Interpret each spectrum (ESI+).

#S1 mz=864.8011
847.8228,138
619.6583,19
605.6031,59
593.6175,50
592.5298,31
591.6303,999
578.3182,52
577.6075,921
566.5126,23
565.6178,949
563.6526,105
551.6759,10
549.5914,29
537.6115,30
The ion is C54H106NO6+. A better scan would help confirm this. tR 28.6 min.

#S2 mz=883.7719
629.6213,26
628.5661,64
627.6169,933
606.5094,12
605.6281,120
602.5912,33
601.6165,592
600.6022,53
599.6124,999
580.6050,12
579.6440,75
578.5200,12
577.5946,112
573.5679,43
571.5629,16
The ion is C55H104NaO6+. A better scan would help confirm this. tR 29.2 min.

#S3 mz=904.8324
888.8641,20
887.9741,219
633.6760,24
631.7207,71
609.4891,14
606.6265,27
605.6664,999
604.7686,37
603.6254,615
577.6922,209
Best ion formula, uncertain: C57H110NO6+. tR 29.1 min.

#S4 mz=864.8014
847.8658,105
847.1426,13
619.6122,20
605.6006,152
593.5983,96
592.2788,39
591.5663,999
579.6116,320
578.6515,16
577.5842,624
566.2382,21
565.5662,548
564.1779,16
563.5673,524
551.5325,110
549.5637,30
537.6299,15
The ion is C54H106NO6+. A better scan would help confirm this. tR 28.9 min.

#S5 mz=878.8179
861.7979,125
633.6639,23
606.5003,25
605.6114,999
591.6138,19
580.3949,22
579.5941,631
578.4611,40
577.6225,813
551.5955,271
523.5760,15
Best ion formula, uncertain: C55H108NO6+. A better scan would help confirm this. tR 29.0 min.

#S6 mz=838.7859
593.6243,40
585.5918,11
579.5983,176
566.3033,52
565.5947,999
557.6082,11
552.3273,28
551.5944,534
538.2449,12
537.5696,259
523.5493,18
Best ion formula, uncertain: C52H104NO6+. tR 28.7 min.

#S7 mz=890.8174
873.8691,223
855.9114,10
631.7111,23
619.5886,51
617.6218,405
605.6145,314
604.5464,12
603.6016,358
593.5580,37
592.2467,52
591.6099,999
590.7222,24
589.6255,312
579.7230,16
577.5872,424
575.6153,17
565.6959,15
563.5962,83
The ion is C56H108NO6+. A better scan would help confirm this. tR 28.8 min.

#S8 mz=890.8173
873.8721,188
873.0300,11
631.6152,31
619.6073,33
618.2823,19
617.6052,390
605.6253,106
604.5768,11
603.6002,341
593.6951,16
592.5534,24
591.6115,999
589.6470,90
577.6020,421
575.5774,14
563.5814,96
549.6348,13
Best ion formula, uncertain: C56H108NO6+. A better scan would help confirm this. tR 28.6 min.

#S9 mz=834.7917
818.7919,12
817.8926,443
816.7823,62 [C53H102NO4+ (H2O lost)]
748.6815,12
747.6828,23
589.5865,231
577.5574,23
576.6033,17
575.6605,108
564.4011,40
563.6013,999
561.5895,542
549.5214,154
537.6164,20
536.4627,11
535.5708,687
Best ion formula, uncertain: C53H104NO5+. tR 28.8 min.
Ranked candidates for C53H103NO5 [M+H]+: CCCCCCCCCCCCCC(=O)OCCCCCCCCCCCCCC=CCCCCCCCCCC(=O)NC(CO)C(O)CCCCCCCCCCC (0.04); CCCCCCCCCCCCCC(=O)OCCCCCCCCCCCCC=CCCCCCCCCCC(=O)NC(CO)C(O)CCCCCCCCCCCC (0.04); CCCCCCCCCCCCCCCCCCCCC(O)C(CO)NC(=O)CCCCCC=CCCCCCCCCOC(=O)CCCCCCCCCCCCC (0.03); CCCCCCCCCCCCCCCCCCCCCCCCC(O)C(CO)NC(=O)CCCC=CCCCCCCOC(=O)CCCCCCCCCCCCC (0.03); CCCCCCCCCCCCCCCCCCCCCC(O)C(CO)NC(=O)CCCCCCCC=CCCCCCOC(=O)CCCCCCCCCCCCC (0.03); not listed (0.83)

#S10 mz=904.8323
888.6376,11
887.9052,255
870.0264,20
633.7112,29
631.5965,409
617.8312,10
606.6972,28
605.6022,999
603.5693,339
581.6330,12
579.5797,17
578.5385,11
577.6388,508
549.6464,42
Best ion formula, uncertain: C57H110NO6+. tR 28.9 min.

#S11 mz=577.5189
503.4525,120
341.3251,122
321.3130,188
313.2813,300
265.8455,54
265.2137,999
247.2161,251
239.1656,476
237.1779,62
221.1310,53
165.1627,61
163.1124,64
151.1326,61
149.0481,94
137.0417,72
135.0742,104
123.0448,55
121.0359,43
The ion is C37H69O4+. A better scan would help confirm this. tR 28.5 min.

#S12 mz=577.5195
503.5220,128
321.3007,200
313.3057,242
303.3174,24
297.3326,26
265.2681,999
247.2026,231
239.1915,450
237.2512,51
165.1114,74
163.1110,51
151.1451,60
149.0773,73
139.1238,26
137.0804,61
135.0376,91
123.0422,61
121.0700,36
The ion is C37H69O4+. A better scan would help confirm this. Much of the strong signal is not assigned to this ion. tR 29.1 min.

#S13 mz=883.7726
655.6816,11
629.6141,11
628.6080,63
627.6453,999 [C44H83O+]
605.6581,118
602.6101,35
601.6296,583 [C42H81O+]
600.6102,63
599.6459,981
579.6876,80
578.6946,10
577.6463,115
573.6353,87 [C41H81+]
551.7271,13
Ion C55H104NaO6+, likely [M+Na]+ of C55H104O6; structure open. A better scan would help confirm this. tR 29.0 min.

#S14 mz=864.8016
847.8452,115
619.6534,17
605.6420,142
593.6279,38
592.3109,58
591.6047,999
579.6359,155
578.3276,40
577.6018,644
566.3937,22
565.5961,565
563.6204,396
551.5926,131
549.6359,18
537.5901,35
The ion is C54H106NO6+. A better scan would help confirm this. tR 28.7 min.

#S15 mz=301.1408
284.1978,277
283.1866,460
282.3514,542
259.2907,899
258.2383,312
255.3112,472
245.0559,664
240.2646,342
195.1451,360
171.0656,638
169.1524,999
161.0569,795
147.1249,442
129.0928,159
Best ion formula, uncertain: C16H22NaO4+. A better scan would help confirm this. tR 28.8 min.

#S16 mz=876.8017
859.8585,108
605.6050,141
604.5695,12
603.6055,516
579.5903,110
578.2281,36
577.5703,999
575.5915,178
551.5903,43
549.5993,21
Best ion formula, uncertain: C55H106NO6+. Much of the strong signal is not assigned to this ion. tR 28.6 min.

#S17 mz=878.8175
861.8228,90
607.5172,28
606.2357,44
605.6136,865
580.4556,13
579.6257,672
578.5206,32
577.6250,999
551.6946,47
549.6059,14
Best ion formula, uncertain: C55H108NO6+. A better scan would help confirm this. tR 29.1 min.

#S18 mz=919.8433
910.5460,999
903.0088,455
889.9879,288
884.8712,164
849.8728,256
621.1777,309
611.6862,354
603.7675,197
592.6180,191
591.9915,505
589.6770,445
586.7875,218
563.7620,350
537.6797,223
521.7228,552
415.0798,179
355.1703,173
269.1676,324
Best ion formula, uncertain: C57H111N2O6+. This ion alone may not settle the call. tR 29.0 min.

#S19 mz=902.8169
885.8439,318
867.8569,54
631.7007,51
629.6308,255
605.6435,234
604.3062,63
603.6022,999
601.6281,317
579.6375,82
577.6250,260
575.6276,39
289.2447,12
The ion is C57H108NO6+. tR 28.6 min.

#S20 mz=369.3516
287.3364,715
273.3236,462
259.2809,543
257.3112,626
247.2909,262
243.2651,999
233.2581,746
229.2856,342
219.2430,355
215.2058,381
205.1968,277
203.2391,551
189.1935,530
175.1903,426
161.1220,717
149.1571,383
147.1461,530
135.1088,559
The ion is C27H45+. A better scan would help confirm this. Much of the strong signal is not assigned to this ion. tR 28.8 min.

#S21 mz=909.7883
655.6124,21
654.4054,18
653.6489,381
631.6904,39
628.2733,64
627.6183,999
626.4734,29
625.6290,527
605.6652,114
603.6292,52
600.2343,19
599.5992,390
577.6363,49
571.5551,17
The ion is C57H106NaO6+. A better scan would help confirm this. tR 29.0 min.

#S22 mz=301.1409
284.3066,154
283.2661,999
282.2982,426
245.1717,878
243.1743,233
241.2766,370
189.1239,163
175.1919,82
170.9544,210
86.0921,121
Best ion formula, uncertain: C16H22NaO4+. A better scan would help confirm this. Much of the strong signal is not assigned to this ion. tR 29.2 min.

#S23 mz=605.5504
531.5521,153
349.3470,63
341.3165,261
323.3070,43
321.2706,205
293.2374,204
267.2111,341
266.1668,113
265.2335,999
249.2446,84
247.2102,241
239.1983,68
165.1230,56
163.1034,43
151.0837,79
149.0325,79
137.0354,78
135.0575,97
Best ion formula, uncertain: C39H73O4+. tR 29.1 min.

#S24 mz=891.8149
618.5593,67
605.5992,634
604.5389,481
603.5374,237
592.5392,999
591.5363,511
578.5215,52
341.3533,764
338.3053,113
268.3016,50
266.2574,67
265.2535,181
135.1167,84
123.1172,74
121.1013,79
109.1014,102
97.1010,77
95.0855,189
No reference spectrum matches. No formula scored well. Fragments with one fitting formula: 135.1167 C10H15+, 123.1172 C9H15+, 121.1013 C9H13+, 109.1014 C8H13+, 97.1010 C7H13+, 95.0855 C7H11+. tR 28.6 min.

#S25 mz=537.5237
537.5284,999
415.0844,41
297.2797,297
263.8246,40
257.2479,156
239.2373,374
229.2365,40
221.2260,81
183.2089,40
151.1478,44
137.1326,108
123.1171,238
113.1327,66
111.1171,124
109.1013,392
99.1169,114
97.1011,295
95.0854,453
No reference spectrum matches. Formula candidates: C35H69O3+ 0.86. If right, neutral C35H68O3, [M+H]+. If C35H69O3+: fragments: 297.2797 C19H37O2+, 257.2479 C16H33O2+, 239.2373 C16H31O+, 221.2260 C16H29+, 151.1478 C11H19+, 137.1326 C10H17+, 123.1171 C9H15+, 113.1327 C8H17+, 111.1171 C8H15+, 109.1013 C8H13+, 99.1169 C7H15+, 97.1011 C7H13+, 95.0854 C7H11+. tR 28.8 min.

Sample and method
Species: Homo sapiens
Instrument: LTQ Orbitrap Velos
Material: cultured cells (lipid extract)
Genotype: empty vector control
Method: positive ion mode lipidomics, LC-MS/MS
Strain: HEK293T cell line
Title: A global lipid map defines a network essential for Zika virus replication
Keywords: lipidomics, Zika virus
